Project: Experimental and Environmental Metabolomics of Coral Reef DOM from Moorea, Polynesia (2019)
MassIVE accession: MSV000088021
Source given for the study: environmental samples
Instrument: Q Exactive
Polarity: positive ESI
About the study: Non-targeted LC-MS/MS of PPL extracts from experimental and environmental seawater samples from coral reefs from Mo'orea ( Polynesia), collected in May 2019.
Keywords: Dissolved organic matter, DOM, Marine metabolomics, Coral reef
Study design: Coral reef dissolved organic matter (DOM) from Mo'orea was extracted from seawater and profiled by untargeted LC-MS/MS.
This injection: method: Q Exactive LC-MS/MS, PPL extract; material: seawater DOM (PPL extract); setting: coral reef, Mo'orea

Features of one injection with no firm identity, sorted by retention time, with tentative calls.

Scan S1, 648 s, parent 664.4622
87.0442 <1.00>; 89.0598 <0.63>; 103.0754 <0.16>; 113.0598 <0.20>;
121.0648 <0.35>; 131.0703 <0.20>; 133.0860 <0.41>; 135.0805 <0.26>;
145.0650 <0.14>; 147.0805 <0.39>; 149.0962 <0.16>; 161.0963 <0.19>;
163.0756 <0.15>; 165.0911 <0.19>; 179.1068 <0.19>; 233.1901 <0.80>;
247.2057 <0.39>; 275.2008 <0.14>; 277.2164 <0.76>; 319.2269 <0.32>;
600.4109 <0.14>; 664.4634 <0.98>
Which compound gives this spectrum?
Tentative composition C34H66NO11+. The call may need more than this one scan. Confidence 0.60.
Structure candidates for C34H62O11 [M+NH4]+, most likely first: Oxtoxynol-10, CC(C)(C)CC(C)(C)c1ccc(OCCOCCOCCOCCOCCOCCOCCOCCOCCOCCO)cc1 0.15; CCCCCCCCc1ccc(OCCOCCOCCOCCOCCOCCOCCOCCOCCOCCO)cc1 0.05; something else 0.80
Annotated peaks: 87.0442: C4H7O2+; 89.0598: C4H9O2+; 103.0754: C5H11O2+; 113.0598: C6H9O2+; 121.0648: C8H9O+; 131.0703: C6H11O3+; 133.0860: C6H13O3+; 135.0805: C9H11O+; 145.0650: C10H9O+; 147.0805: C10H11O+; 149.0962: C10H13O+; 161.0963: C11H13O+; 163.0756: C10H11O2+; 165.0911: C10H13O2+; 179.1068: C11H15O2+; 233.1901: C16H25O+; 247.2057: C17H27O+; 275.2008: C18H27O2+; 277.2164: C18H29O2+; 319.2269: C20H31O3+; 600.4109: C32H58NO9+ (loss of C2H8O2); 664.4634: C34H66NO11+ (precursor)

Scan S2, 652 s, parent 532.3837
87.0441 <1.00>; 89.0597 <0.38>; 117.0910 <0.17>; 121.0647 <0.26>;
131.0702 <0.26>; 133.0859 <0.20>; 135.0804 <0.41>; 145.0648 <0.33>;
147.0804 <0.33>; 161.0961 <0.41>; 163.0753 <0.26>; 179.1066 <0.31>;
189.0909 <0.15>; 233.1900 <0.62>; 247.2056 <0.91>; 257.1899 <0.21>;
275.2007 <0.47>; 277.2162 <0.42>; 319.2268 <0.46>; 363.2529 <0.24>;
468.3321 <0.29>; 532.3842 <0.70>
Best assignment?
Tentative composition C28H54NO8+. Confidence 0.53.
Annotated peaks: 87.0441: C4H7O2+; 117.0910: C6H13O2+; 121.0647: C8H9O+; 131.0702: C6H11O3+; 135.0804: C9H11O+; 145.0648: C10H9O+; 147.0804: C10H11O+; 161.0961: C11H13O+; 163.0753: C10H11O2+; 179.1066: C11H15O2+; 189.0909: C12H13O2+; 233.1900: C16H25O+; 247.2056: C17H27O+; 257.1899: C18H25O+; 275.2007: C18H27O2+; 277.2162: C18H29O2+; 468.3321: C26H46NO6+ (loss of C2H8O2); 532.3842: C28H54NO8+ (precursor)

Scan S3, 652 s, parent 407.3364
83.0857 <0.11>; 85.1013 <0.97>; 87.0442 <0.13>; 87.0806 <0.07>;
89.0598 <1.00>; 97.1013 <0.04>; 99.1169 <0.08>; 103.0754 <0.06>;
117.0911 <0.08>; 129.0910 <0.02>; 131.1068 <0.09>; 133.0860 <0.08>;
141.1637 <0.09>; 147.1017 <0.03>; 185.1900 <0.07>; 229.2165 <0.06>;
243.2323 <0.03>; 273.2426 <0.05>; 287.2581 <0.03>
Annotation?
Tentatively Laureth-5, CCCCCCCCCCCCOCCOCCOCCOCCOCCO or a related isomer (C22H46O6, [M+H]+). Likely class: Organooxygen compounds. Confidence 0.50.
Annotated peaks: 83.0857: C6H11+; 85.1013: C6H13+; 87.0442: C4H7O2+; 87.0806: C5H11O+; 97.1013: C7H13+; 99.1169: C7H15+; 103.0754: C5H11O2+; 117.0911: C6H13O2+; 131.1068: C7H15O2+; 141.1637: C10H21+; 185.1900: C12H25O+; 229.2165: C14H29O2+; 273.2426: C16H33O3+

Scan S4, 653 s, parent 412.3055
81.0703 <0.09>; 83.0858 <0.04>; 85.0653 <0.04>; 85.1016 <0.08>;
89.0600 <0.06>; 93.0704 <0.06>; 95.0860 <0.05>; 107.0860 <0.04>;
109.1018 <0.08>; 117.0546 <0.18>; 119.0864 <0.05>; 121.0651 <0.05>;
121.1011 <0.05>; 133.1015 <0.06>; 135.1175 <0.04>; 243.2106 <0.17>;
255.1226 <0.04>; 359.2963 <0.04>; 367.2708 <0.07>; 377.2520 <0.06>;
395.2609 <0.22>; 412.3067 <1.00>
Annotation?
Tentative composition C23H42NO5+. This scan alone may not settle the call. Confidence 0.88.
Annotated peaks: 81.0703: C6H9+; 83.0858: C6H11+; 85.0653: C5H9O+; 85.1016: C6H13+; 93.0704: C7H9+; 95.0860: C7H11+; 107.0860: C8H11+; 109.1018: C8H13+; 117.0546: C5H9O3+; 119.0864: C9H11+; 121.0651: C8H9O+; 121.1011: C9H13+; 133.1015: C10H13+; 135.1175: C10H15+; 255.1226: C13H19O5+; 412.3067: C23H42NO5+ (precursor)

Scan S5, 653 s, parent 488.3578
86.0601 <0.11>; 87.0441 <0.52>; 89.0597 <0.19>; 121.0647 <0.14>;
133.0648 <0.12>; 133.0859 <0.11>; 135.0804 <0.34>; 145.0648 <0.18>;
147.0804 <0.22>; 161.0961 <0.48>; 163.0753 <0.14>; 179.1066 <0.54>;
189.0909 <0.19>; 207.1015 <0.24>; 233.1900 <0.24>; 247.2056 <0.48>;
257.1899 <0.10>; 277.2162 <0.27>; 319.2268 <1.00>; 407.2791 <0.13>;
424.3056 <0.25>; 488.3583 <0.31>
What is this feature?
Tentative composition C26H50NO7+. Confidence 0.84.
Annotated peaks: 87.0441: C4H7O2+; 121.0647: C8H9O+; 133.0648: C9H9O+; 135.0804: C9H11O+; 145.0648: C10H9O+; 147.0804: C10H11O+; 161.0961: C11H13O+; 163.0753: C10H11O2+; 179.1066: C11H15O2+; 189.0909: C12H13O2+; 207.1015: C12H15O3+; 233.1900: C16H25O+; 247.2056: C17H27O+; 257.1899: C18H25O+; 407.2791: C24H39O5+ (loss of C2H11NO2); 424.3056: C24H42NO5+ (loss of C2H8O2); 488.3583: C26H50NO7+ (precursor)

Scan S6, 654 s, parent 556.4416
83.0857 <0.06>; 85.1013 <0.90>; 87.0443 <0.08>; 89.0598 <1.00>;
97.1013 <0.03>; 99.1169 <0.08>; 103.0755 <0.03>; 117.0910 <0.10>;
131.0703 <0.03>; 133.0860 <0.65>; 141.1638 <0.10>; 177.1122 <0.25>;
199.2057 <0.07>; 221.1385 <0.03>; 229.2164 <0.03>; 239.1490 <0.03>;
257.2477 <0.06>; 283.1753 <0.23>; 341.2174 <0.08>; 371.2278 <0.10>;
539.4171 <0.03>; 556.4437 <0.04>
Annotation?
Tentatively Octaethylene glycol monododecyl ether, CCCCCCCCCCCCOCCOCCOCCOCCOCCOCCOCCOCCO or a related isomer (C28H58O9, [M+NH4]+). Likely class: Organooxygen compounds. Confidence 0.56.
Structure candidates for C28H58O9 [M+NH4]+, most likely first: Octaethylene glycol monododecyl ether, CCCCCCCCCCCCOCCOCCOCCOCCOCCOCCOCCOCCO 0.56; something else 0.44
Annotated peaks: 83.0857: C6H11+; 85.1013: C6H13+; 87.0443: C4H7O2+; 89.0598: C4H9O2+; 99.1169: C7H15+; 117.0910: C6H13O2+; 133.0860: C6H13O3+; 141.1638: C10H21+; 177.1122: C8H17O4+; 199.2057: C13H27O+; 257.2477: C16H33O2+; 283.1753: C12H27O7+; 341.2174: C15H33O8+; 371.2278: C16H35O9+; 556.4437: C28H62NO9+ (precursor)

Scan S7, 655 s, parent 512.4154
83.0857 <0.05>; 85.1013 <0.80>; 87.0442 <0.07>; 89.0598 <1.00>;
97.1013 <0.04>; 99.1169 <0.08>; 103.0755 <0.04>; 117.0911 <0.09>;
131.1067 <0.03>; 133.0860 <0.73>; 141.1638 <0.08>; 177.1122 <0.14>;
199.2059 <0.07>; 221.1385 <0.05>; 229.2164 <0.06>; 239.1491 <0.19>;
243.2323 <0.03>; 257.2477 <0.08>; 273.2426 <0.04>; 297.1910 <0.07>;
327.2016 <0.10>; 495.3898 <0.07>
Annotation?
Tentatively Dodecylheptaglycol, CCCCCCCCCCCCOCCOCCOCCOCCOCCOCCOCCO or a related isomer (C26H54O8, [M+NH4]+). Likely class: Organooxygen compounds. Confidence 0.68.
Structure candidates for C26H54O8 [M+NH4]+, most likely first: Dodecylheptaglycol, CCCCCCCCCCCCOCCOCCOCCOCCOCCOCCOCCO 0.68; something else 0.32
Annotated peaks: 83.0857: C6H11+; 85.1013: C6H13+; 87.0442: C4H7O2+; 89.0598: C4H9O2+; 99.1169: C7H15+; 117.0911: C6H13O2+; 133.0860: C6H13O3+; 141.1638: C10H21+; 177.1122: C8H17O4+; 199.2059: C13H27O+; 221.1385: C10H21O5+; 229.2164: C14H29O2+; 239.1491: C10H23O6+; 257.2477: C16H33O2+; 273.2426: C16H33O3+; 297.1910: C13H29O7+; 327.2016: C14H31O8+; 495.3898: C26H55O8+ (loss of NH3)

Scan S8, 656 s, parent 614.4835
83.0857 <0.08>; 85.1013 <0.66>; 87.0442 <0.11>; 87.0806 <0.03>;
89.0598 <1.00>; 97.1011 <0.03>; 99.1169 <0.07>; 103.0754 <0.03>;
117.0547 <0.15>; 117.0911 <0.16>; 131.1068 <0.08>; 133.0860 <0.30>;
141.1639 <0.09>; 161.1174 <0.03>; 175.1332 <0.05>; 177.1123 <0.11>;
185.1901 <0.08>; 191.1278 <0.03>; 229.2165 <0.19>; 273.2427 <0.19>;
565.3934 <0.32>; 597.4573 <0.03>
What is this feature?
Likely formula C31H64O10 ([M+NH4]+, ion C31H68NO10+). Likely class: Organooxygen compounds. Confidence 0.98.
Structure candidates for C31H64O10 [M+NH4]+, most likely first: CCCCCCCCCCOCCOCCOCCOCCOCCOCCOCCOCCOCCOC(C)C 0.18; something else 0.82
Annotated peaks: 83.0857: C6H11+; 85.1013: C6H13+; 87.0442: C4H7O2+; 89.0598: C4H9O2+; 99.1169: C7H15+; 117.0547: C5H9O3+; 117.0911: C6H13O2+; 131.1068: C7H15O2+; 133.0860: C6H13O3+; 141.1639: C10H21+; 175.1332: C9H19O3+; 177.1123: C8H17O4+; 185.1901: C12H25O+; 229.2165: C14H29O2+; 273.2427: C16H33O3+

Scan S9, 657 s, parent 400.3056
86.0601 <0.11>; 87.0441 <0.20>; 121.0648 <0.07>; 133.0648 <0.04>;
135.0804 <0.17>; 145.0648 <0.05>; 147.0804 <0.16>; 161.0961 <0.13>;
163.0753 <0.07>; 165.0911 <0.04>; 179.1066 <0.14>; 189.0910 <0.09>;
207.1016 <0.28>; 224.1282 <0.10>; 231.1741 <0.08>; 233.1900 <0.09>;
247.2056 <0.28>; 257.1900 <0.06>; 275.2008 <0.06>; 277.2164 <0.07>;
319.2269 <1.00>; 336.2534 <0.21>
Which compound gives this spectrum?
The ion is C22H42NO5+. This scan alone may not settle the call. Confidence 0.95.
Annotated peaks: 87.0441: C4H7O2+; 121.0648: C8H9O+; 133.0648: C9H9O+; 135.0804: C9H11O+; 145.0648: C10H9O+; 147.0804: C10H11O+; 161.0961: C11H13O+; 163.0753: C10H11O2+; 179.1066: C11H15O2+; 189.0910: C12H13O2+; 207.1016: C12H15O3+; 319.2269: C20H31O3+ (loss of C2H11NO2); 336.2534: C20H34NO3+ (loss of C2H8O2)

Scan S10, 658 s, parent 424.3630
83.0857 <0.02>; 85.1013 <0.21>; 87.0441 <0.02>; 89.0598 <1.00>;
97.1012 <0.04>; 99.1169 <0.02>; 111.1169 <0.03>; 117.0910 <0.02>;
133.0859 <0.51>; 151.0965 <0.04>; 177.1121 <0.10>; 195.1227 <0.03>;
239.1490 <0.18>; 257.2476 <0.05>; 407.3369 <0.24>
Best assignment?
Likely Laureth-5, CCCCCCCCCCCCOCCOCCOCCOCCOCCO or a close isomer (C22H46O6, [M+NH4]+). Likely class: Organooxygen compounds. Confidence 0.82.
Structure candidates for C22H46O6 [M+NH4]+, most likely first: Laureth-5, CCCCCCCCCCCCOCCOCCOCCOCCOCCO 0.82; something else 0.18
Annotated peaks: 85.1013: C6H13+; 239.1490: C10H23O6+; 407.3369: C22H47O6+ (loss of NH3)

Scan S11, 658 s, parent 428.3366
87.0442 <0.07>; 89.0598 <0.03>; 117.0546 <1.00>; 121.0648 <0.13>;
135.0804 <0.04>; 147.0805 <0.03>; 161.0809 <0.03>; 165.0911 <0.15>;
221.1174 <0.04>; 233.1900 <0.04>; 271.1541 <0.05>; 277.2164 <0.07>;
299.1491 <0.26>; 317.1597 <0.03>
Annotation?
Likely formula C24H42O5 ([M+NH4]+, ion C24H46NO5+). This scan alone may not settle the call. Confidence 0.80.
Annotated peaks: 87.0442: C4H7O2+; 117.0546: C5H9O3+; 121.0648: C8H9O+; 135.0804: C9H11O+; 165.0911: C10H13O2+; 221.1174: C13H17O3+; 233.1900: C16H25O+; 271.1541: C14H23O5+

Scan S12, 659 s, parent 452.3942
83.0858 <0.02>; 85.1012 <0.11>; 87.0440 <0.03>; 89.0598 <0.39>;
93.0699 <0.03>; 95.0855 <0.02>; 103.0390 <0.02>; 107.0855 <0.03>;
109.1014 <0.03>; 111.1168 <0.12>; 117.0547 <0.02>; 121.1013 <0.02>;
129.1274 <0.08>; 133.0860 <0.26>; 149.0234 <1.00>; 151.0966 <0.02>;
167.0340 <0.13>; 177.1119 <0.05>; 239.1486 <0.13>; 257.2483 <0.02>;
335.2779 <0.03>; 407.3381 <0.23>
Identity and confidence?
The ion is C24H54NO6+. Likely class: Organooxygen compounds. Confidence 1.00.
Annotated peaks: 85.1012: C6H13+; 111.1168: C8H15+; 129.1274: C8H17O+; 239.1486: C10H23O6+; 407.3381: C22H47O6+ (loss of C2H7N)

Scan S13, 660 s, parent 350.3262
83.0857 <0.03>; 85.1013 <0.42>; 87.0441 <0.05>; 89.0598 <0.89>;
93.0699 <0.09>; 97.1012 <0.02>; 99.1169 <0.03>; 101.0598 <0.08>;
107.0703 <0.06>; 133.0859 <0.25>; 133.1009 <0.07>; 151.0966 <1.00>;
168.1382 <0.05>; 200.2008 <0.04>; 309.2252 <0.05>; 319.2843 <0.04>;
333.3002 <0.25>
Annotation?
Tentatively 2-[2-(2-tridecoxyethoxy)ethoxy]ethanol, CCCCCCCCCCCCCOCCOCCOCCO or a related isomer (C19H40O4, [M+NH4]+). Likely class: Organooxygen compounds. Confidence 0.55.
Structure candidates for C19H40O4 [M+NH4]+, most likely first: 2-[2-(2-tridecoxyethoxy)ethoxy]ethanol, CCCCCCCCCCCCCOCCOCCOCCO 0.55; something else 0.45
Annotated peaks: 85.1013: C6H13+; 87.0441: C4H7O2+; 93.0699: C7H9+; 101.0598: C5H9O2+; 107.0703: C4H11O3+; 133.1009: C10H13+; 151.0966: C6H15O4+; 168.1382: C10H18NO+; 319.2843: C18H39O4+ (loss of CH5N); 333.3002: C19H41O4+ (loss of NH3)

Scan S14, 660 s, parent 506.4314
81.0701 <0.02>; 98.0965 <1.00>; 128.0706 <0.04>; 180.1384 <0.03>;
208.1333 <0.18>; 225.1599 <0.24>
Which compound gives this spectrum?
Tentative composition C30H56N3O3+. Confidence 0.69.
Annotated peaks: 98.0965: C6H12N+; 128.0706: C6H10NO2+; 208.1333: C12H18NO2+; 225.1599: C12H21N2O2+

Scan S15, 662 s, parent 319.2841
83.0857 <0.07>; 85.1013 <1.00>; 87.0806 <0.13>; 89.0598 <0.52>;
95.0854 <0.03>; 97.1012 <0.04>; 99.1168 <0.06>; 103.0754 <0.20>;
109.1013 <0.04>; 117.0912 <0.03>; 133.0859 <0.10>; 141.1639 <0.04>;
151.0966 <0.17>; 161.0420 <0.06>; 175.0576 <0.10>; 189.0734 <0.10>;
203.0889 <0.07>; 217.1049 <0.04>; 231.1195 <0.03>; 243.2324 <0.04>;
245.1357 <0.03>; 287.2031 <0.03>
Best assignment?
Tentatively Triethylene Glycol Monododecyl Ether, CCCCCCCCCCCCOCCOCCOCCO or a related isomer (C18H38O4, [M+H]+). Likely class: Organooxygen compounds. Confidence 0.55.
Annotated peaks: 83.0857: C6H11+; 85.1013: C6H13+; 87.0806: C5H11O+; 99.1168: C7H15+; 103.0754: C5H11O2+; 141.1639: C10H21+; 151.0966: C6H15O4+; 243.2324: C15H31O2+ (loss of C3H8O2)

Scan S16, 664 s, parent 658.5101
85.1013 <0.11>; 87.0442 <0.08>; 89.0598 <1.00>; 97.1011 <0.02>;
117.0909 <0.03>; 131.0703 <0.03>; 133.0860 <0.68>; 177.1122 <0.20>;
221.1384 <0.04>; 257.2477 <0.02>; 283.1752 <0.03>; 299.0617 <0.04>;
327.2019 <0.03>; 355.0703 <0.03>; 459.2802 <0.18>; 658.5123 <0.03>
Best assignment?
Likely formula C33H68O11 ([M+NH4]+, ion C33H72NO11+). Likely class: Organooxygen compounds. Confidence 0.77.
Structure candidates for C33H68O11 [M+NH4]+, most likely first: C13-Alcohol-10-ethoxylate, CCCCCCCCCCCCCOCCOCCOCCOCCOCCOCCOCCOCCOCCOCCO 0.23; CCCCCCCCCCCC(C)OCCOCCOCCOCCOCCOCCOCCOCCOCCOCCO 0.20; CC(C)CCCCCCCCCCOCCOCCOCCOCCOCCOCCOCCOCCOCCOCCO 0.05; something else 0.52
Annotated peaks: 85.1013: C6H13+; 87.0442: C4H7O2+; 89.0598: C4H9O2+; 133.0860: C6H13O3+; 177.1122: C8H17O4+; 221.1384: C10H21O5+; 459.2802: C20H43O11+; 658.5123: C33H72NO11+ (precursor)

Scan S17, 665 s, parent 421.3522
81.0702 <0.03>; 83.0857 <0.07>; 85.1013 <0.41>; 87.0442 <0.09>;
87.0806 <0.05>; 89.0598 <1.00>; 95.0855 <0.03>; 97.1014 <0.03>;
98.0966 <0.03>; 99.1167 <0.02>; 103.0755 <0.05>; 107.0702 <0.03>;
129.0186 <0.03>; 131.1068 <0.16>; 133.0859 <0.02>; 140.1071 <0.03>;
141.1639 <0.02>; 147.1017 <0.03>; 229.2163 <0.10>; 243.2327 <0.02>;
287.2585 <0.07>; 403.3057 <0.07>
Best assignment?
Likely formula C23H48O6 ([M+H]+, ion C23H49O6+). Likely class: Organooxygen compounds. Confidence 0.87.
Annotated peaks: 83.0857: C6H11+; 85.1013: C6H13+; 87.0442: C4H7O2+; 87.0806: C5H11O+; 103.0755: C5H11O2+; 131.1068: C7H15O2+; 229.2163: C14H29O2+; 287.2585: C17H35O3+

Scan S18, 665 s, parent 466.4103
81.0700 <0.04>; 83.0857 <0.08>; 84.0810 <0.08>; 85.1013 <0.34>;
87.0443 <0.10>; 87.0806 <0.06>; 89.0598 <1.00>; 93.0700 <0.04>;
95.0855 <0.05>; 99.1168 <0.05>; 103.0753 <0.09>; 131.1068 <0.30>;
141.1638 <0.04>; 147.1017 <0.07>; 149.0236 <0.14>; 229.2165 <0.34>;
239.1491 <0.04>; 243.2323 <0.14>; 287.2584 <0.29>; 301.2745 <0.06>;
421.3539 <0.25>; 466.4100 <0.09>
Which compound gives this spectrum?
Likely formula C25H52O6 ([M+NH4]+, ion C25H56NO6+). Confidence 0.88.
Annotated peaks: 83.0857: C6H11+; 85.1013: C6H13+; 87.0443: C4H7O2+; 87.0806: C5H11O+; 93.0700: C7H9+; 95.0855: C7H11+; 99.1168: C7H15+; 103.0753: C5H11O2+; 131.1068: C7H15O2+; 147.1017: C7H15O3+; 229.2165: C14H29O2+; 239.1491: C10H23O6+; 243.2323: C15H31O2+; 466.4100: C25H56NO6+ (precursor)

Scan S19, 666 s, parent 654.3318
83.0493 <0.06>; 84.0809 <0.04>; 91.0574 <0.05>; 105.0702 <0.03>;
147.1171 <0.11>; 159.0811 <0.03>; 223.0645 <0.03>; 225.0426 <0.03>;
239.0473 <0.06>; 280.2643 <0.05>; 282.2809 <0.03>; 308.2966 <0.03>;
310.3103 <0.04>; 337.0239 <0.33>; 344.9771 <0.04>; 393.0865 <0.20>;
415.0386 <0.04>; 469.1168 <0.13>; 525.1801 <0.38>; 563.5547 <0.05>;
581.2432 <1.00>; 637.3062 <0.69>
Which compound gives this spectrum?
Tentatively CC(C)(C)c1ccc(OP2(=O)OCC3(CO2)COP(=O)(Oc2ccc(C(C)(C)C)cc2C(C)(C)C)OC3)c(C(C)(C)C)c1 (C33H50O8P2, [M+NH4]+). Confidence 0.64.
Structure candidates for C33H50O8P2 [M+NH4]+, most likely first: CC(C)(C)c1ccc(OP2(=O)OCC3(CO2)COP(=O)(Oc2ccc(C(C)(C)C)cc2C(C)(C)C)OC3)c(C(C)(C)C)c1 0.64; something else 0.36
Annotated peaks: 83.0493: C5H7O+; 147.1171: C11H15+; 239.0473: C11H12O4P+; 280.2643: C18H34NO+; 310.3103: C20H40NO+; 337.0239: C11H15O8P2+; 393.0865: C15H23O8P2+; 469.1168: C21H27O8P2+; 525.1801: C25H35O8P2+; 581.2432: C29H43O8P2+ (loss of C4H11N); 637.3062: C33H51O8P2+ (loss of NH3)

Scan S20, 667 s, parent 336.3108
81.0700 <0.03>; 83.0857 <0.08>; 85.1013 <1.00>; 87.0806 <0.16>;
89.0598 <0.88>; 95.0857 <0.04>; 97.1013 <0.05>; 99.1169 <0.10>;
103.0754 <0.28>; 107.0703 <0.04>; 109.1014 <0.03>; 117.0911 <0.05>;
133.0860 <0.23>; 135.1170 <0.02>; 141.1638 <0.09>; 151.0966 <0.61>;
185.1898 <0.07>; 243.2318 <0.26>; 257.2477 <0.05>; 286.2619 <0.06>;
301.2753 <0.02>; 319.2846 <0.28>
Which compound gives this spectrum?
Tentatively Triethylene Glycol Monododecyl Ether, CCCCCCCCCCCCOCCOCCOCCO or a related isomer (C18H38O4, [M+NH4]+). Likely class: Organooxygen compounds. Confidence 0.69.
Annotated peaks: 83.0857: C6H11+; 85.1013: C6H13+; 87.0806: C5H11O+; 97.1013: C7H13+; 99.1169: C7H15+; 103.0754: C5H11O2+; 107.0703: C4H11O3+; 117.0911: C6H13O2+; 141.1638: C10H21+; 151.0966: C6H15O4+; 243.2318: C15H31O2+ (loss of C3H11NO2); 257.2477: C16H33O2+ (loss of C2H9NO2); 319.2846: C18H39O4+ (loss of NH3)

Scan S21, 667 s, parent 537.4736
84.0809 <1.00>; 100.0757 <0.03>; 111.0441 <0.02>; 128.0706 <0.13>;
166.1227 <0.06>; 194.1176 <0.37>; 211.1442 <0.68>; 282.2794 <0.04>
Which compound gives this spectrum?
Tentative formulas, best first: C31H61N4O3+ 0.76. Top candidate: [M+H]+ of C31H60N4O3. Assuming C31H61N4O3+: peaks explained: 282.2794 C18H36NO+, 211.1442 C11H19N2O2+, 194.1176 C11H16NO2+, 166.1227 C10H16NO+, 128.0706 C6H10NO2+, 84.0809 C5H10N+.

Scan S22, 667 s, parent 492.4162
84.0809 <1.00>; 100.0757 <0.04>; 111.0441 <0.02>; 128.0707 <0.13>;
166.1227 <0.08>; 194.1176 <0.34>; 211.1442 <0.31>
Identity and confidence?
Tentative formulas, best first: C29H54N3O3+ 0.64. Top candidate: [M+H]+ of C29H53N3O3. Assuming C29H54N3O3+: fragments: 211.1442 C11H19N2O2+, 194.1176 C11H16NO2+, 166.1227 C10H16NO+, 128.0707 C6H10NO2+, 100.0757 C5H10NO+, 84.0809 C5H10N+.
